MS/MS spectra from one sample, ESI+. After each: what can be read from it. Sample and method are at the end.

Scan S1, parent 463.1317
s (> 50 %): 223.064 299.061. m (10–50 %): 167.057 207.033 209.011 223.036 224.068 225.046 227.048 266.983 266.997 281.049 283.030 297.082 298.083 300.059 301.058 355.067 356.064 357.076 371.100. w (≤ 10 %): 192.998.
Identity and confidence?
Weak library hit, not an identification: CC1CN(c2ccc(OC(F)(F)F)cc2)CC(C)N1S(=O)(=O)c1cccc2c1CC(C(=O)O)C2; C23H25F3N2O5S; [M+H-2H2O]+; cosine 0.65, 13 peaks. tR 6.0 min.

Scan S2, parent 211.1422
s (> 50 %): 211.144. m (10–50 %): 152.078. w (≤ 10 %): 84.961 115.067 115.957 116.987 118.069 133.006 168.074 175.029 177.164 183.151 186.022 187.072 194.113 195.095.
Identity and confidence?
Ion formula C11H19N2O2+; adduct and structure open. This scan alone may not settle the call. tR 5.1 min.

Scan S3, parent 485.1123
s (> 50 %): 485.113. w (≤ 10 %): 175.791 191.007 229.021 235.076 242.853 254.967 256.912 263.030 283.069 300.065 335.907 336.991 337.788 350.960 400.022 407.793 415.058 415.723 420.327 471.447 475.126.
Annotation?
Ion formula probably C23H21F3N2NaO3S+. Another ion of the same compound would help confirm this. tR 6.0 min.

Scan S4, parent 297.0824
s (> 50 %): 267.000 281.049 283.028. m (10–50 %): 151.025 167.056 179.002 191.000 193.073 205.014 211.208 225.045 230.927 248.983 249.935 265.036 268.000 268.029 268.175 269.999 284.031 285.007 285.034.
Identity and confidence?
Precursor loses C6H10O4 to 151.025. tR 6.0 min.

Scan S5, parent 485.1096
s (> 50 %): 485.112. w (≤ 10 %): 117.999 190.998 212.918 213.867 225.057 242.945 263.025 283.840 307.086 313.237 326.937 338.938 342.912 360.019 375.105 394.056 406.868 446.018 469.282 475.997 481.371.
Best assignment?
Ion formula probably C23H21F3N2NaO3S+. Another ion of the same compound would help confirm this. tR 5.9 min.

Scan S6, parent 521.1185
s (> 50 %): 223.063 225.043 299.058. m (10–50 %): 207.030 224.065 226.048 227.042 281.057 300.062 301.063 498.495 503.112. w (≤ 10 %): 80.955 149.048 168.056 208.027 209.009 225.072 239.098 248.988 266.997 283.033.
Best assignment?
Likely siloxane background ion. (p = 0.95). tR 5.6 min.

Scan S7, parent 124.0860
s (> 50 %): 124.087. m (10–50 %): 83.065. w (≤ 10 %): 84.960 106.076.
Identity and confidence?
Ion formula probably C6H10N3+. This scan alone may not settle the call. tR 5.3 min.

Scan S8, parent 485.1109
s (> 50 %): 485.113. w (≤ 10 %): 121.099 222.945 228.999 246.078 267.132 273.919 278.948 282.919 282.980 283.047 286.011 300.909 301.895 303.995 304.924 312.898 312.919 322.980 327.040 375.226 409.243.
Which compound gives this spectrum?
Ion formula probably C23H21F3N2NaO3S+. Another ion of the same compound would help confirm this. tR 6.0 min.

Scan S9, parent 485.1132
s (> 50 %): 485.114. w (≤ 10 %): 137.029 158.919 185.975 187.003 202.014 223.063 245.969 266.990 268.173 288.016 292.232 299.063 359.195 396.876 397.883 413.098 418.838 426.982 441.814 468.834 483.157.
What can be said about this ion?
Ion formula probably C23H21F3N2NaO3S+. Another ion of the same compound would help confirm this. tR 6.0 min.

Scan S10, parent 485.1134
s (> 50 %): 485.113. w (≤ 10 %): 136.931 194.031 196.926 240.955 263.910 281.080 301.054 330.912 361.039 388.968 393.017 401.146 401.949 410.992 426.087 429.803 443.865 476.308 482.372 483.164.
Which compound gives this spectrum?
Ion formula C23H21F3N2NaO3S+; adduct and structure open. Another ion of the same compound would help confirm this. tR 6.0 min.

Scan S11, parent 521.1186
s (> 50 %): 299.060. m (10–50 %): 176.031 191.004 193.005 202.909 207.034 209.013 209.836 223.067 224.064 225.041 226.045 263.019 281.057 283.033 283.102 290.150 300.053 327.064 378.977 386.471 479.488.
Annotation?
Likely siloxane background ion. This scan alone may not settle the call. (p = 0.93). tR 5.7 min.

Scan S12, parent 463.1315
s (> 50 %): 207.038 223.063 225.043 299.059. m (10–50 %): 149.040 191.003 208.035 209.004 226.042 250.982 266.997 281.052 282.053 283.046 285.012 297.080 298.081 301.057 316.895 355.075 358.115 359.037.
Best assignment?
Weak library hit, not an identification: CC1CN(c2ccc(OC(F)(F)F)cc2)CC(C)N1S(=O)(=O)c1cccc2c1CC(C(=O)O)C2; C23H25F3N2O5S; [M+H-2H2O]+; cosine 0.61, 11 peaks. tR 6.0 min.

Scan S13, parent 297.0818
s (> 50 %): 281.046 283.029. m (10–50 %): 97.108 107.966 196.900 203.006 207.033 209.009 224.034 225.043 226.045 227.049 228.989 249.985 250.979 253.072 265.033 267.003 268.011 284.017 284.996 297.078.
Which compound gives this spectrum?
Ion formula probably C12H13F3N2NaO2+. Some main peaks are unassigned, so the spectrum may be mixed. tR 5.1 min.

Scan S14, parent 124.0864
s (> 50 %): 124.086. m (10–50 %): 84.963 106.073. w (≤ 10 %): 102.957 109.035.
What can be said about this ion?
Ion formula probably C6H10N3+. tR 5.9 min.

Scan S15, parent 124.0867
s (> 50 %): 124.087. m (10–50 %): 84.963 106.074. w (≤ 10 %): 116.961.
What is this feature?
Ion formula probably C6H10N3+. tR 5.7 min.

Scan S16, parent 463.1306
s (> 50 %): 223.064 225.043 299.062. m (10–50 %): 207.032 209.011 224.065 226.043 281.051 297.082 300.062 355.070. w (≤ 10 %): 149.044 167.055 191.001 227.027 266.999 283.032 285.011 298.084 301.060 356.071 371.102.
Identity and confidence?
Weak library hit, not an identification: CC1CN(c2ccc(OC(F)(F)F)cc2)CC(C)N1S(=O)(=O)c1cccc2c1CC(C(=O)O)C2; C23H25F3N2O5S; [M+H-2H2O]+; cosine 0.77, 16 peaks. tR 5.9 min.

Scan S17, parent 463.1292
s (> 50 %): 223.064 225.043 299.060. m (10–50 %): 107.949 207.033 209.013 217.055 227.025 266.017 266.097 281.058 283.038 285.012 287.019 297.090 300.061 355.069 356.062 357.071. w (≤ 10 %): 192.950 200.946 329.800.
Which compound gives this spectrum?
Ion formula probably C23H22F3N2O3S+. (p = 0.83). tR 6.0 min.

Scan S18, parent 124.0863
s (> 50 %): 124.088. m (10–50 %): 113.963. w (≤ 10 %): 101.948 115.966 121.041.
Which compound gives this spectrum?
Ion formula probably C6H10N3+. tR 5.7 min.

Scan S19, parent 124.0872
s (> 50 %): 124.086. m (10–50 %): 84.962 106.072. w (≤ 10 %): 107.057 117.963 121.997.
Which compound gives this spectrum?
Ion formula probably C6H10N3+. tR 5.4 min.

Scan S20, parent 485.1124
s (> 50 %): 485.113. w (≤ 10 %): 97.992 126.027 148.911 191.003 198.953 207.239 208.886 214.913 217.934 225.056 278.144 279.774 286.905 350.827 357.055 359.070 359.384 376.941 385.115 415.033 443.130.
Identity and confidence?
Ion formula probably C23H21F3N2NaO3S+. Another ion of the same compound would help confirm this. tR 6.0 min.

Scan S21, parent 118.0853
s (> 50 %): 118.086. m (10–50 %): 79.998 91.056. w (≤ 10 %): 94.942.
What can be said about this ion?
Ion formula C5H12NO2+; adduct and structure open. This scan alone may not settle the call. tR 5.6 min.

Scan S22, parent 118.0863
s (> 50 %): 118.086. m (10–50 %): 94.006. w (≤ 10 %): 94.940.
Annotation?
Ion formula probably C5H12NO2+. This scan alone may not settle the call. tR 5.8 min.

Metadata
Acquired on: maXis
Sample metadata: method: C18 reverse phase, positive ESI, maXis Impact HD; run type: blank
Project: HMP cultures full set
MassIVE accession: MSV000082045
